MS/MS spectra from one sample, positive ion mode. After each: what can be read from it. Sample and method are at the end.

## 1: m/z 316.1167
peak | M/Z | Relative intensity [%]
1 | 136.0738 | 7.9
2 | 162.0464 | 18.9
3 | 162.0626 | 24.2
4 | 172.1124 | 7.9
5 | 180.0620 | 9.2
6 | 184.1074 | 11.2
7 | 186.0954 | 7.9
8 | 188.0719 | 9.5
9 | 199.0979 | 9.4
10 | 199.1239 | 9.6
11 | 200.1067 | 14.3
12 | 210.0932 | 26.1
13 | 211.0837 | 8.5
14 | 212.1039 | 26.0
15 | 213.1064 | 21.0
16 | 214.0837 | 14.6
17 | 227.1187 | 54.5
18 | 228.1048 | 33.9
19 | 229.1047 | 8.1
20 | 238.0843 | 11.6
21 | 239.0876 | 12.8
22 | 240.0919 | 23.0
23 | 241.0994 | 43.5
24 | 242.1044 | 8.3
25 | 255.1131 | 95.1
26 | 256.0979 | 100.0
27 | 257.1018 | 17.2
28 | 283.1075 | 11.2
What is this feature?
Best ion formula, uncertain: C17H18NO5+. Much of the strong signal is not assigned to this ion. Retention time: 4.0 min.

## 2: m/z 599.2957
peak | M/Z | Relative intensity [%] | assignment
1 | 251.1214 | 1.5 | 
2 | 253.0686 | 2.3 | 
3 | 253.1399 | 100.0 | C12H22NaO4+
4 | 254.1443 | 9.8 | 
5 | 255.1087 | 1.1 | 
6 | 255.1408 | 1.9 | 
7 | 271.0939 | 1.1 | 
8 | 283.1075 | 1.5 | 
9 | 311.1167 | 1.1 | 
10 | 337.0422 | 1.0 | 
11 | 337.1172 | 33.6 | C14H22N2NaO4S+
12 | 338.1205 | 5.8 | 
13 | 369.0691 | 1.8 | 
14 | 369.1418 | 10.8 | 
15 | 370.1393 | 2.7 | 
16 | 537.1998 | 1.1 | 
17 | 543.1613 | 1.1 | 
18 | 556.2647 | 1.2 | 
Annotation?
Best ion formula, uncertain: C27H48N2NaO9S+. Another ion of the same compound would help confirm this. Retention time: 4.2 min.

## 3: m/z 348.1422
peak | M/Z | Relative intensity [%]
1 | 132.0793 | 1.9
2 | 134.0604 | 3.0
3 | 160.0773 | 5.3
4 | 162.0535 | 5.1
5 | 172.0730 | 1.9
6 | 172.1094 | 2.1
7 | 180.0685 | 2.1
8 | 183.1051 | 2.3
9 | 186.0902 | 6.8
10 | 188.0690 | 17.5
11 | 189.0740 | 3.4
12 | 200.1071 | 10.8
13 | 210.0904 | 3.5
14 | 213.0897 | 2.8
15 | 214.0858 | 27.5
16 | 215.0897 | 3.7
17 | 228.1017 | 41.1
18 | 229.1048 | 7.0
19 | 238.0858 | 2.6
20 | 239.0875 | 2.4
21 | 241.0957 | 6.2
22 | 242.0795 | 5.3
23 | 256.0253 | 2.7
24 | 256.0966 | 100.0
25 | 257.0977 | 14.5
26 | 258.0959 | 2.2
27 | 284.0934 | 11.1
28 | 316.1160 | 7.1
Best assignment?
Formula candidates: C18H22NO6+ 0.40. Retention time: 4.6 min.

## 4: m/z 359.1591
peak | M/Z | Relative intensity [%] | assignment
1 | 134.0951 | 2.8 | 
2 | 162.0921 | 10.7 | 
3 | 188.0679 | 2.5 | 
4 | 200.0686 | 2.1 | 
5 | 210.0895 | 2.5 | 
6 | 212.0991 | 3.0 | 
7 | 214.0922 | 2.5 | 
8 | 228.1024 | 3.0 | 
9 | 230.0812 | 3.5 | 
10 | 236.0974 | 2.9 | 
11 | 238.0860 | 3.0 | 
12 | 239.0873 | 6.3 | 
13 | 253.1013 | 7.0 | 
14 | 256.0958 | 4.0 | 
15 | 264.1041 | 2.1 | 
16 | 266.1017 | 4.7 | C13H16NO5+ loss of C6H7N
17 | 267.1122 | 2.7 | 
18 | 281.1281 | 100.0 | C17H17N2O2+ loss of C2H6O3
19 | 282.0707 | 2.6 | 
20 | 282.1364 | 14.5 | C17H18N2O2+•
21 | 283.1263 | 2.6 | 
22 | 284.0976 | 5.4 | 
23 | 285.1234 | 2.1 | 
24 | 292.0927 | 2.1 | 
25 | 309.1243 | 4.5 | 
26 | 310.1285 | 2.0 | 
27 | 316.1274 | 2.2 | 
28 | 341.1517 | 6.2 | 
Which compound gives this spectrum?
Best ion formula, uncertain: C19H23N2O5+. Retention time: 4.6 min.

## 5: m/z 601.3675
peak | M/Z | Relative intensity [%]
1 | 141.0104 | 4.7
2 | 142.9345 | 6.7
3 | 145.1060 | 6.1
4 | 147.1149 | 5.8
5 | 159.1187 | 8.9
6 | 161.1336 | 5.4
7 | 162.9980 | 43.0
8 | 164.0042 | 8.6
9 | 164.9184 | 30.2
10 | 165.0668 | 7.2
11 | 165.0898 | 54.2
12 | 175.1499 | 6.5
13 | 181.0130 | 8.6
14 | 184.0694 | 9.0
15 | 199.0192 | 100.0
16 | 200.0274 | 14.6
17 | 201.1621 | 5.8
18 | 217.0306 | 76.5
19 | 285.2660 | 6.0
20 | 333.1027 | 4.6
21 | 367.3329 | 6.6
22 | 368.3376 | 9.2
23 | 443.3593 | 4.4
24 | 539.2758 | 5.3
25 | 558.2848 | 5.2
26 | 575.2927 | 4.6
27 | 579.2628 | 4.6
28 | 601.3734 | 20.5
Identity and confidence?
Best ion formula, uncertain: C33H54NaO8+. This scan alone may not settle the call. Retention time: 6.0 min.

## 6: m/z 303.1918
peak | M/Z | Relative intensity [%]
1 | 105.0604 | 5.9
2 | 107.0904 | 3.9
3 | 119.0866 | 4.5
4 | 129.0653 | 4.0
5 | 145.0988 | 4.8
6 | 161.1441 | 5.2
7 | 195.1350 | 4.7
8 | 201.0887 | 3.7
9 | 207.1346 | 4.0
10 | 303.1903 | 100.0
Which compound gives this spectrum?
Best ion formula, uncertain: C17H28NaO3+. Retention time: 6.9 min.

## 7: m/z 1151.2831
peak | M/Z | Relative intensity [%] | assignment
1 | 167.0552 | 12.1 | C5H11O6+
2 | 226.9446 | 12.9 | 
3 | 239.0888 | 13.1 | C10H16NaO5+
4 | 299.0492 | 14.0 | 
5 | 299.1071 | 6.3 | 
6 | 301.0484 | 7.0 | 
7 | 352.8980 | 7.0 | 
8 | 355.0641 | 22.6 | C15H15O10+
9 | 356.0641 | 9.2 | C20H13NaO5+•
10 | 357.0580 | 17.7 | 
11 | 359.0239 | 17.1 | C13H11O12+
12 | 362.9020 | 6.1 | 
13 | 362.9256 | 6.7 | C4H4NaO18+
14 | 371.0899 | 20.7 | C23H15O5+
15 | 373.0758 | 16.7 | C15H17O11+
16 | 374.0818 | 11.8 | 
17 | 375.0992 | 6.8 | 
18 | 416.0196 | 6.6 | 
19 | 429.0911 | 9.9 | 
20 | 430.9236 | 9.1 | C2H7O25+
21 | 431.0841 | 6.3 | 
22 | 446.1112 | 6.1 | 
23 | 472.9174 | 7.3 | 
24 | 609.8454 | 6.4 | 
25 | 677.0515 | 6.9 | 
26 | 822.6595 | 14.8 | 
27 | 823.6627 | 10.2 | 
28 | 1151.2858 | 100.0 | C52H56NaO28+ precursor
Which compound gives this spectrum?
Best ion formula, uncertain: C52H56NaO28+. Retention time: 10.1 min.

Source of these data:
Source given for the study: animalia
Instrument: maXis
Preparation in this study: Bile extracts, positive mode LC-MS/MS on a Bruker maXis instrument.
Material: bile
Method: positive mode LC-MS/MS, maXis
Project: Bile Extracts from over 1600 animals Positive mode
